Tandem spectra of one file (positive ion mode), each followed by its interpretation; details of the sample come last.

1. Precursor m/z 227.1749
(227.175, 100)(precursor) (100.112, 66)(C6H14N+) (209.164, 43)(C12H21N2O+) (117.138, 2) (83.085, 1)
Assignment: C12H23N2O2+; most likely C12H22N2O2 as [M+H]+. No structure assigned. (p = 0.84). Retention time: 11.4 min.
Candidates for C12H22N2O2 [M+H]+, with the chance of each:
  1,8-diazacyclotetradecane-2,7-dione, O=C1CCCCC(=O)NCCCCCCN1, p=0.38
  other, p=0.62

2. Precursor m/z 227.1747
(227.175, 100)(precursor) (100.112, 68)(C6H14N+) (209.164, 44)(C12H21N2O+) (117.138, 2) (83.085, 1)
Assignment: C12H23N2O2+; most likely C12H22N2O2 as [M+H]+. No structure assigned. (p = 0.84). Retention time: 11.4 min.
Candidates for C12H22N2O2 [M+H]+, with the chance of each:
  1,8-diazacyclotetradecane-2,7-dione, O=C1CCCCC(=O)NCCCCCCN1, p=0.38
  other, p=0.62

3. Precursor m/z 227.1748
(227.175, 100)(precursor) (100.112, 65)(C6H14N+) (209.164, 44)(C12H21N2O+) (117.138, 2) (83.085, 1)
Assignment: C12H23N2O2+; most likely C12H22N2O2 as [M+H]+. No structure assigned. (p = 0.84). Retention time: 11.7 min.
Candidates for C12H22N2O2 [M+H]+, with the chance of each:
  1,8-diazacyclotetradecane-2,7-dione, O=C1CCCCC(=O)NCCCCCCN1, p=0.38
  other, p=0.62

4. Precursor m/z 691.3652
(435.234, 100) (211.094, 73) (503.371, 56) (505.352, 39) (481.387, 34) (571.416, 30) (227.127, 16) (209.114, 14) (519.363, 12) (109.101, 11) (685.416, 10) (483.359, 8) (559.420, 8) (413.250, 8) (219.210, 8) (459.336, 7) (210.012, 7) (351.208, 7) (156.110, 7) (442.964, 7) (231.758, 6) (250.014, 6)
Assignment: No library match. Tentative formulas, best first: C35H56NaO12+, score 0.10. Fragments with one fitting formula: 109.101 C8H13+. Retention time: 11.8 min.

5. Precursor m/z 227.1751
(227.175, 100)(precursor) (100.112, 66)(C6H14N+) (209.164, 44)(C12H21N2O+) (117.138, 2) (83.085, 1)
Assignment: C12H23N2O2+; most likely C12H22N2O2 as [M+H]+. No structure assigned. (p = 0.84). Retention time: 11.9 min.
Candidates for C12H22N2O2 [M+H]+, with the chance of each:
  1,8-diazacyclotetradecane-2,7-dione, O=C1CCCCC(=O)NCCCCCCN1, p=0.38
  other, p=0.62

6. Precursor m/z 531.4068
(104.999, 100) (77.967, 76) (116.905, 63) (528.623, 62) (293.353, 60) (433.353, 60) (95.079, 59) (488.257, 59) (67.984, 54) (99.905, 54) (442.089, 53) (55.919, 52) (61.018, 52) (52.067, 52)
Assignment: Composition C30H59O5S+; not identified further. This scan alone may not settle the call. Retention time: 12.2 min.

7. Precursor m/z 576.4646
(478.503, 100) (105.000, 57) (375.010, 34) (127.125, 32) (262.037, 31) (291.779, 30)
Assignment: Composition C32H66NO5S+; not identified further. This scan alone may not settle the call. Retention time: 12.3 min.

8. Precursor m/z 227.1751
(227.175, 100)(precursor) (100.112, 65)(C6H14N+) (209.165, 44)(C12H21N2O+) (117.138, 2) (90.976, 2) (83.085, 1)
Assignment: C12H23N2O2+; most likely C12H22N2O2 as [M+H]+. No structure assigned. (p = 0.85). Retention time: 12.3 min.
Candidates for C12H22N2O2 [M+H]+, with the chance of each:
  1,8-diazacyclotetradecane-2,7-dione, O=C1CCCCC(=O)NCCCCCCN1, p=0.38
  other, p=0.62

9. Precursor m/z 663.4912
(663.489, 100)(precursor) (421.266, 36)(C21H38N2NaO5+) (576.458, 28)(C33H63NNaO5+) (495.264, 10) (645.480, 7)(C36H66N2NaO6+) (128.032, 7)(C3H7NNaO3+) (558.451, 5)(C35H60NO4+) (403.254, 4)(C21H36N2NaO4+) (551.325, 4) (334.232, 3) (435.277, 3) (577.453, 3)(C32H62N2NaO5+) (422.265, 2) (601.483, 2) (439.200, 2) (530.448, 2) (533.254, 1) (476.844, 1) (299.248, 1) (516.209, 1) (258.015, 1) (57.952, 1) (217.979, 1) (314.698, 1)
Assignment: Tentatively Topostin D (D640), CCCCCCCCCCCCCC(CC(=O)NCC(=O)NC(CO)C(=O)O)OC(=O)CCCCCCCCCCCC(C)C or a related isomer (C36H68N2O7, [M+Na]+). Class: Carboxylic acids and derivatives. (p = 0.53). Retention time: 12.4 min.
Candidates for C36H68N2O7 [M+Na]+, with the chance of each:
  CC(C)CCCCCCCCCCCC(=O)OC(CCCCCCCCCCC(C)C)CC(=O)NCC(=O)NC(CO)C(=O)O, p=0.28
  Topostin D (D640), CCCCCCCCCCCCCC(CC(=O)NCC(=O)NC(CO)C(=O)O)OC(=O)CCCCCCCCCCCC(C)C, p=0.08
  NAGlySer 15:0/16:0, CCCCCCCCCCCCCCC(=O)OC(CCCCCCCC)CCCCCCC(=O)NCC(=O)NC(CO)C(=O)O, p=0.07
  CC(C)CCCCCCCCCCCC(CC(=O)NCC(=O)NC(CO)C(=O)O)OC(=O)CCCCCCCCCCC(C)C (in silico), p=0.04
  other, p=0.53

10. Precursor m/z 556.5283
(538.518, 100)(C34H68NO3+) (133.086, 82) (270.279, 65)(C17H36NO+) (89.059, 62) (520.506, 39) (252.266, 29) (177.111, 22) (268.262, 19)(C17H34NO+) (284.292, 14) (312.288, 12)(C19H38NO2+) (266.282, 11)(C18H36N+) (310.995, 10) (233.223, 9) (184.849, 7) (85.893, 7) (142.937, 7) (453.335, 6) (75.994, 6) (246.101, 6) (108.064, 6)(C3H10NO3+) (96.948, 6) (126.929, 6) (171.000, 6) (182.937, 6) (76.057, 6) (51.942, 5)
Assignment: A weak lead: Cer 34:0;O3, C34H69NO4, [M+H]+. (p = 0.85). Retention time: 13.0 min.

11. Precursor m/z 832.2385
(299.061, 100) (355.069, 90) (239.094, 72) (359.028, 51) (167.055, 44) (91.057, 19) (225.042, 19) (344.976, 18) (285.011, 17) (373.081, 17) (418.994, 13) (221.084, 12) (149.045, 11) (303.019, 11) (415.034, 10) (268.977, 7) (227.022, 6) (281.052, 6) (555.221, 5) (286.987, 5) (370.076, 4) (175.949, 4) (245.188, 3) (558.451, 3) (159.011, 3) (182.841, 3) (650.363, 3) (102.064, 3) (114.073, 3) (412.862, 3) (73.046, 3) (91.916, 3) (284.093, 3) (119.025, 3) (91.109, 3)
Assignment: Likely siloxane background ion. (p = 0.95). Retention time: 13.5 min.

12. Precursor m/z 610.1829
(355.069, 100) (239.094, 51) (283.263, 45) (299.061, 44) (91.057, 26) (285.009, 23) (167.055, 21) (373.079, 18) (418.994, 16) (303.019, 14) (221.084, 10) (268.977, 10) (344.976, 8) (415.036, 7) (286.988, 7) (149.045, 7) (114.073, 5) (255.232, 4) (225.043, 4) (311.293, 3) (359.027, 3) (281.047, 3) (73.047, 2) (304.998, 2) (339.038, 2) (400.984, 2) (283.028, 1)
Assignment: Likely siloxane background ion. (p = 0.95). Retention time: 13.7 min.

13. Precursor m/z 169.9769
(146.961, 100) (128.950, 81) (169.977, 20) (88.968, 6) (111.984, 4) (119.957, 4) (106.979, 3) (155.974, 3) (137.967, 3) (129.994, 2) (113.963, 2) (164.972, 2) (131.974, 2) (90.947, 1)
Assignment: Likely inorganic or metal-containing ion. (p = 0.80). Retention time: 14.0 min.

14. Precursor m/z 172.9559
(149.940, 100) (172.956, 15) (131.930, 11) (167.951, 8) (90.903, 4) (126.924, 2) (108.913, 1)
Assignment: Likely inorganic or metal-containing ion. (p = 0.80). Retention time: 14.0 min.

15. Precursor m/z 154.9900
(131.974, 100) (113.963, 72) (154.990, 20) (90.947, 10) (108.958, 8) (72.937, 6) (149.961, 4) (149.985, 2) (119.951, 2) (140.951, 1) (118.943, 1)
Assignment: Likely inorganic or metal-containing ion. (p = 0.80). Retention time: 14.0 min.

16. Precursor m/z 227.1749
(227.175, 100)(precursor) (100.112, 65)(C6H14N+) (209.164, 44)(C12H21N2O+) (117.138, 2) (83.085, 1)
Assignment: C12H23N2O2+; most likely C12H22N2O2 as [M+H]+. No structure assigned. (p = 0.84). Retention time: 14.0 min.
Candidates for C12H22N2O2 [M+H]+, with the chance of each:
  1,8-diazacyclotetradecane-2,7-dione, O=C1CCCCC(=O)NCCCCCCN1, p=0.44
  other, p=0.56

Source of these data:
Source given for the study: environmental samples
Instrument: LTQ Orbitrap Elite
Sample metadata: setting: coastal air; material: aerosol; latitude and longitude as deposited: 32.58 N, 117.13 W; method: LC-MS/MS positive mode, LTQ Orbitrap Elite; site: Imperial Beach
Study: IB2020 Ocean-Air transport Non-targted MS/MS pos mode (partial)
